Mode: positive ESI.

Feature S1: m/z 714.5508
87.0458 / 8; 95.0832 / 4; 101.0716 / 6; 123.1182 / 6; 127.0746 / 5 = C7H11O2+; 167.1080 / 5; 171.1048 / 6; 189.1132 / 9; 227.1241 / 25; 245.2242 / 6
262.2525 / 100 = C18H32N+; 263.2582 / 16; 264.2668 / 6 = C18H34N+; 272.2548 / 9; 280.2582 / 12; 281.2615 / 5; 287.1950 / 4; 397.2223 / 13; 398.2534 / 4 = C21H36NO6+; 415.2258 / 12
416.2343 / 4; 419.2691 / 4; 477.3516 / 4; 511.4041 / 20; 516.4775 / 18 = C34H62NO2+; 534.4881 / 26 = C34H64NO3+; 535.4861 / 8 = C38H63O+; 552.5157 / 5 = C38H66NO+; 553.1679 / 4; 556.5117 / 4
681.4977 / 10; 682.4968 / 6; 696.5446 / 27; 697.5355 / 18; 698.5506 / 7; 711.5277 / 8
-> Likely the lipid HexCer 34:2;O3 (C40H75NO9, [M+H]+). Eluted at 8.5 min.

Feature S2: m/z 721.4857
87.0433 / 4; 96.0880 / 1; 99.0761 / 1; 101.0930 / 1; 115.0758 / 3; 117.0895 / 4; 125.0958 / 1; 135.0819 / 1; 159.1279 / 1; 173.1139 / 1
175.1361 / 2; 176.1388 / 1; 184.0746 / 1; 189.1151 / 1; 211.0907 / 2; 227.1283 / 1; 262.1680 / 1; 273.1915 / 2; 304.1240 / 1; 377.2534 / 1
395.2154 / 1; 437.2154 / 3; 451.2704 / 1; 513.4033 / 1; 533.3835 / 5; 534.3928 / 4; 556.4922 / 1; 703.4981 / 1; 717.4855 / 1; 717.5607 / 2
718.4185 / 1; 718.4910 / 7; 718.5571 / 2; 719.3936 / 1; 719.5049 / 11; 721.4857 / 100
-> Tentative composition C39H70NaO10+. This scan alone may not settle the call. Eluted at 8.5 min.

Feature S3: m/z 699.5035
87.0441 / 11 = C4H7O2+; 95.0847 / 4 = C7H11+; 97.1021 / 12; 101.0707 / 4; 125.0951 / 11 = C8H13O+; 171.1013 / 17 = C9H15O3+; 184.0716 / 6; 189.1111 / 24 = C9H17O4+; 190.1143 / 12; 227.1282 / 100 = C12H19O4+
228.1300 / 11; 245.1385 / 7 = C12H21O5+; 264.2702 / 8; 283.1505 / 5; 341.3040 / 6 = C21H41O3+; 397.1749 / 5; 397.2224 / 59 = C21H33O7+; 398.2246 / 9; 399.2086 / 6; 415.2332 / 53 = C21H35O8+
416.2283 / 10; 493.3898 / 9 = C30H53O5+; 511.2807 / 4; 511.3990 / 43 = C30H55O6+; 512.4058 / 16; 678.5747 / 5; 681.4304 / 7; 681.4939 / 33 = C39H69O9+ (loss of H2O); 682.4975 / 18 = C39H70O9+•; 683.5114 / 6
684.5257 / 4; 695.9743 / 11; 696.4675 / 6; 696.5421 / 9; 696.9695 / 5; 697.5274 / 6
-> Likely formula C39H70O10 ([M+H]+, ion C39H71O10+). Eluted at 8.5 min.

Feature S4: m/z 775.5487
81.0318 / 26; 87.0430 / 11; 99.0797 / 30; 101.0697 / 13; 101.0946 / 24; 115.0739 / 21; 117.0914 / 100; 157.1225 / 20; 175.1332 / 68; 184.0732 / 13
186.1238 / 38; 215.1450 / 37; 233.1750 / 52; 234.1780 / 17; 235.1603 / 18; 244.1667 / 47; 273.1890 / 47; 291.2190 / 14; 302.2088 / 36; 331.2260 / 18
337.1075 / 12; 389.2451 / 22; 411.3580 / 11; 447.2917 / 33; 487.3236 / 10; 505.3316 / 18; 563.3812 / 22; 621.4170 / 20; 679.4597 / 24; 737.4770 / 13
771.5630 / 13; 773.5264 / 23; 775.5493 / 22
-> Small ions: 157.1225 C9H17O2+, 117.0914 C6H13O2+. Formula: undetermined. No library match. Eluted at 8.5 min.

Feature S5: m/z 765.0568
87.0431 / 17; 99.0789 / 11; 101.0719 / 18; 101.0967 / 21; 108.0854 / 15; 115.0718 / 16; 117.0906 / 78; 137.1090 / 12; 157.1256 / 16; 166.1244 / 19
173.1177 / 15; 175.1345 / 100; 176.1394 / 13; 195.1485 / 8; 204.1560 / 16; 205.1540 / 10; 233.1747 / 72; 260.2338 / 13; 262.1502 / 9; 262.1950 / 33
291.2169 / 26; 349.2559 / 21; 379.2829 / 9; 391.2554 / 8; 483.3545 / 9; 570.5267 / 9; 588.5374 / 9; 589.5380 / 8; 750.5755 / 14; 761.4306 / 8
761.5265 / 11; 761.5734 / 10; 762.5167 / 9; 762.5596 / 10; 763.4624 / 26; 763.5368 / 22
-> Small ions: 173.1177 C9H17O3+, 101.0967 C6H13O+, 87.0431 C4H7O2+. Formula: undetermined. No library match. Eluted at 8.6 min.

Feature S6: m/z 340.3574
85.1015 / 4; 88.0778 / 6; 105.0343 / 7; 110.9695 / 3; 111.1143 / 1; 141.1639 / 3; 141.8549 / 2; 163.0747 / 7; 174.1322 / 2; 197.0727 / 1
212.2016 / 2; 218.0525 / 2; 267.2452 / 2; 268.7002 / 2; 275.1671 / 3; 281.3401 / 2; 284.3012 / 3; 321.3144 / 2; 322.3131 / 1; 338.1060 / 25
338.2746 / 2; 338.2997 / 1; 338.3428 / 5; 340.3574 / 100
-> Tentative composition C22H46NO+. Eluted at 8.6 min.

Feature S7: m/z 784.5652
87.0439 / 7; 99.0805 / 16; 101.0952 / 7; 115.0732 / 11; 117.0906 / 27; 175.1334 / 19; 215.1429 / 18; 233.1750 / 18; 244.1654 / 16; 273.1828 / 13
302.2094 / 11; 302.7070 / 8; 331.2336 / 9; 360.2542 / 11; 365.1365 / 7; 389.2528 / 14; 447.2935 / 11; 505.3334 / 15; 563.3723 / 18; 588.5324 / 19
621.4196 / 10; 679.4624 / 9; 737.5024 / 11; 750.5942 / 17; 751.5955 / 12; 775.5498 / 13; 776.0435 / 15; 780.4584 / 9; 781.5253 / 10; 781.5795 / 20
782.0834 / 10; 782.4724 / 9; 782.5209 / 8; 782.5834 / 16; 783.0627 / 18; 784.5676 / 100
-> Small ions: 99.0805 C6H11O+, 87.0439 C4H7O2+. Formula: undetermined. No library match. Eluted at 8.6 min.

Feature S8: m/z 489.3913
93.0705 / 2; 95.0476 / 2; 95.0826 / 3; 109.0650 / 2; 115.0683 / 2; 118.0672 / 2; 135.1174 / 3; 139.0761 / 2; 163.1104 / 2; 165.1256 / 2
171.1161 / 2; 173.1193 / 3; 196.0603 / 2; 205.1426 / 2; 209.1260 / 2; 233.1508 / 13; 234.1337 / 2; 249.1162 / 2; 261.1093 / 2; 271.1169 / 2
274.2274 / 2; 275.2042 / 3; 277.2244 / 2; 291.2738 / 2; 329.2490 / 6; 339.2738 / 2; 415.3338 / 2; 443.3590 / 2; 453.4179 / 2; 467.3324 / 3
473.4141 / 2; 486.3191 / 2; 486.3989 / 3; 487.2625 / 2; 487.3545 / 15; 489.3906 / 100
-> Small ions: 171.1161 C13H15+, 139.0761 C8H11O2+, 135.1174 C10H15+, 109.0650 C7H9O+, 93.0705 C7H9+. Formula: undetermined. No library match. Eluted at 8.6 min.

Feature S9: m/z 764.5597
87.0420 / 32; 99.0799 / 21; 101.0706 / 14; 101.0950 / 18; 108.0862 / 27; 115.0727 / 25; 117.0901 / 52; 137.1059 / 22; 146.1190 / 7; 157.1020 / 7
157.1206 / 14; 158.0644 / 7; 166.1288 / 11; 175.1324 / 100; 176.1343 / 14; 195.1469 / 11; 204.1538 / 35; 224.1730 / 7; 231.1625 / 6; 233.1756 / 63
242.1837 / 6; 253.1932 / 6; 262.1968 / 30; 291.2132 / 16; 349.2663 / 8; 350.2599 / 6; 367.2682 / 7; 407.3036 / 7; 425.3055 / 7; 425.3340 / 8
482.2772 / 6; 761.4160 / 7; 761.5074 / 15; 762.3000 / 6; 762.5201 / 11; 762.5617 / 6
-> Tentative composition C44H79NO7P+. This scan alone may not settle the call. Eluted at 8.6 min.

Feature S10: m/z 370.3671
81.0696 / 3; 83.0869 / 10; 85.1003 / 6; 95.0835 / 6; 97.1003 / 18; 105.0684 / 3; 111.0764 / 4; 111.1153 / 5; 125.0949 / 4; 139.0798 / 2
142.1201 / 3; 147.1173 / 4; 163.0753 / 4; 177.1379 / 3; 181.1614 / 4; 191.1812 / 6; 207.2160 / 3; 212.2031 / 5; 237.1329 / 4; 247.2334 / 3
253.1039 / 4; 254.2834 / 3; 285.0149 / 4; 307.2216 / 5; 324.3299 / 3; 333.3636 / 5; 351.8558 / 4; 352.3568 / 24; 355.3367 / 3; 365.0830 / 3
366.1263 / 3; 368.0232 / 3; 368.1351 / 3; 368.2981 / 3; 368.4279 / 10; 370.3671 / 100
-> Composition C23H48NO2+; not identified further. Eluted at 8.6 min.

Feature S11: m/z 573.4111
83.0864 / 2; 125.0941 / 4 = C6H14NaO+; 126.0743 / 2; 127.1035 / 2; 149.1299 / 2; 195.1179 / 2; 197.1315 / 2; 243.1669 / 2; 245.1106 / 2; 245.1485 / 2
257.2165 / 2; 261.1126 / 2; 283.2608 / 2; 293.1336 / 1; 315.1551 / 3 = C17H24NaO4+; 317.1721 / 62 = C17H26NaO4+; 318.1749 / 16; 319.1880 / 2; 319.2216 / 2; 334.2341 / 2
337.0878 / 2; 357.2806 / 2; 405.3727 / 2; 429.3368 / 2; 478.3773 / 3; 517.4290 / 2; 527.3821 / 2; 539.4161 / 2; 541.4646 / 2; 557.4601 / 4
559.4634 / 3; 570.4349 / 5; 571.2975 / 1; 571.3986 / 8; 571.4374 / 8; 573.4117 / 100 = C33H58NaO6+ precursor
-> Tentative composition C33H58NaO6+. Eluted at 8.7 min.

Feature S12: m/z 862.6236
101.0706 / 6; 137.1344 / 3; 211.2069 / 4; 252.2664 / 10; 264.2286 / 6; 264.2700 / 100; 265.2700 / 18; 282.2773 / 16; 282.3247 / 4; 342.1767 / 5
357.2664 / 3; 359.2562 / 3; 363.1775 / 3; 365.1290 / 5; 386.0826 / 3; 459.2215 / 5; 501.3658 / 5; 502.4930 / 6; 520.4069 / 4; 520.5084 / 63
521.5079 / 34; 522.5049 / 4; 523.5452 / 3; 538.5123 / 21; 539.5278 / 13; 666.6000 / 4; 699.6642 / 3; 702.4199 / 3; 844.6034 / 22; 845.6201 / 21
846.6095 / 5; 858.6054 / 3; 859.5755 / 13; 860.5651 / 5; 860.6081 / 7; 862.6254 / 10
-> Composition C46H88NO13+; not identified further. This scan alone may not settle the call. Eluted at 8.7 min.

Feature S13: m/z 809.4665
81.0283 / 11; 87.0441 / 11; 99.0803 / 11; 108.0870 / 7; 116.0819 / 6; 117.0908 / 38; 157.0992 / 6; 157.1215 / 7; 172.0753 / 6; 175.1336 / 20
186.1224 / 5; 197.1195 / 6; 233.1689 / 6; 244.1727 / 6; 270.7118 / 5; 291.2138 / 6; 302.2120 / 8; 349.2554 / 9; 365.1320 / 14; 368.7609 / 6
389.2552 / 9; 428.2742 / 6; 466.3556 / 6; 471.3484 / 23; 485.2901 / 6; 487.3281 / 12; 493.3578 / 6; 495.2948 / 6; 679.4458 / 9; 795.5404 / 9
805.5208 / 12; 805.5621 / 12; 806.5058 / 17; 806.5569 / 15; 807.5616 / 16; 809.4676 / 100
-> Tentative composition C43H69O14+. This scan alone may not settle the call. Eluted at 8.7 min.

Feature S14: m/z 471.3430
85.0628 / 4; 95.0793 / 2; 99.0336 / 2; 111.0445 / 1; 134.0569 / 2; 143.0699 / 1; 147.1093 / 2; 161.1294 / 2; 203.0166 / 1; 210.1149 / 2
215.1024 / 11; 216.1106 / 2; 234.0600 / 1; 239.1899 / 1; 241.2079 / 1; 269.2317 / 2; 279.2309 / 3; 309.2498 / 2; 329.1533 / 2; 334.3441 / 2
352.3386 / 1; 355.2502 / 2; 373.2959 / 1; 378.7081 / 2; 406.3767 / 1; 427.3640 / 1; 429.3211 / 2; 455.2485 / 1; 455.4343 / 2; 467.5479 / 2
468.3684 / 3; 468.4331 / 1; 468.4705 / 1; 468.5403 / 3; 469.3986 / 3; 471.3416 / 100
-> Tentative composition C28H48NaO4+. This scan alone may not settle the call. Eluted at 8.7 min.

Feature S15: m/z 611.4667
99.0444 / 3; 109.1011 / 4; 119.0852 / 4; 123.1142 / 3; 131.0816 / 2; 133.1016 / 3; 135.0827 / 3; 135.1209 / 2; 149.1357 / 2; 159.1188 / 3
163.1478 / 3; 171.1152 / 4; 185.1367 / 3; 187.1486 / 5 = C14H19+; 189.1198 / 4; 215.1682 / 2; 217.1615 / 3; 233.1863 / 3; 241.1928 / 2; 313.2693 / 3
327.2707 / 2; 331.1560 / 3; 405.3383 / 2; 406.3510 / 2; 423.3618 / 100 = C30H47O+; 424.3649 / 34; 425.3689 / 11; 426.3803 / 2; 521.4335 / 3; 608.4615 / 4
609.4622 / 6; 609.9072 / 2
-> Tentative composition C39H63O5+. Eluted at 8.7 min.
Candidates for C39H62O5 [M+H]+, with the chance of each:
- C=CC1C2CCC(O2)C1C(O)OC1CCC2(C)C(CCC3(C)C2CC=C2C4CC(C)(C(O)OC)CCC4(C)CCC23C)C1C 19%
- other 81%

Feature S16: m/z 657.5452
83.0847 / 5 = C6H11+; 87.0420 / 8; 135.1165 / 7 = C10H15+; 147.1188 / 8; 151.1076 / 4; 161.1294 / 4; 187.1483 / 6 = C14H19+; 202.0973 / 4; 215.1822 / 7; 221.1516 / 8
225.1647 / 5 = C17H21+; 243.2139 / 4; 247.2446 / 4; 249.1090 / 4; 249.1854 / 5 = C16H25O2+; 261.1421 / 4; 261.1914 / 6; 262.1839 / 4; 283.2648 / 14; 284.2701 / 6
301.2067 / 4; 321.2568 / 5 = C24H33+; 339.2915 / 5; 357.2275 / 5; 357.2798 / 100 = C24H37O2+; 358.2807 / 28; 359.2897 / 5; 375.2327 / 4; 376.2675 / 4; 377.2564 / 5
399.2055 / 4; 401.2318 / 9; 411.3598 / 10 = C29H47O+; 571.4292 / 4; 655.4984 / 34; 655.5589 / 4
-> Likely CCCCCCCCC=CCCCCCCCC(=O)OC1CCC2(C)C(CCC3C2CC(O)C2(C)C(C(C)CCC(=O)O)CCC32)C1 or a close isomer (C42H72O5, [M+H]+). Class: Steroids and steroid derivatives. Eluted at 8.7 min.
Candidates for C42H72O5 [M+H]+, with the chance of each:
- CCCCCCCCC=CCCCCCCCC(=O)OC1CCC2(C)C(CCC3C2CC(O)C2(C)C(C(C)CCC(=O)O)CCC32)C1 24%
- CCCCCCCCC=CCCCCCCCC(=O)OC1CCC2(C)C(C1)CC(O)C1C2CCC2(C)C(C(C)CCC(=O)O)CCC12 (in silico) 8%
- CCCCCCCCC=CCCCCCCCC(=O)OC1CC2CC(O)CCC2(C)C2CCC3(C)C(C(C)CCC(=O)O)CCC3C12 6%
- other 62%

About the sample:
Source: Homo sapiens
MS platform: maXis
Study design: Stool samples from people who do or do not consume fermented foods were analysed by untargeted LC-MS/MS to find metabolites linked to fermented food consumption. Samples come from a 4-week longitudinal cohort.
Run details: material: feces
Data set: Danone fermentation study
Accession: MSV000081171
